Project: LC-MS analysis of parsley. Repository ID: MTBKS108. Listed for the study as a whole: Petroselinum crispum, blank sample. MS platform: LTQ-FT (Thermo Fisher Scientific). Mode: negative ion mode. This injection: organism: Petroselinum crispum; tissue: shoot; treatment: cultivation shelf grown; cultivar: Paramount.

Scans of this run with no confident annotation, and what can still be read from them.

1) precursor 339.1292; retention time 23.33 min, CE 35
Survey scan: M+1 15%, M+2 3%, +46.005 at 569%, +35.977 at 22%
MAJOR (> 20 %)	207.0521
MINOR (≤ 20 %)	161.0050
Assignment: Ion C13H23O10-, likely [M-H]- of C13H24O10; structure open. This scan alone may not settle the call. Confidence 0.81.
Annotated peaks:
207.0521 C7H11O7-

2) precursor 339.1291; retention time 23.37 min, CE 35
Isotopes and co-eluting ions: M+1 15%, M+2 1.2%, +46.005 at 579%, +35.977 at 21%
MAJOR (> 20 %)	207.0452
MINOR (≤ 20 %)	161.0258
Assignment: Composition C13H23O10-; not identified further. This scan alone may not settle the call. Some main peaks are unassigned, so the spectrum may be mixed.

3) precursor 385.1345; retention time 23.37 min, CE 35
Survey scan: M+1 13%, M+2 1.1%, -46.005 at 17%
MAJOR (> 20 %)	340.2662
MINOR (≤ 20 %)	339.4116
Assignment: Ion formula probably C14H25O12-. Another ion of the same compound would help confirm this. Some main peaks are unassigned, so the spectrum may be mixed.
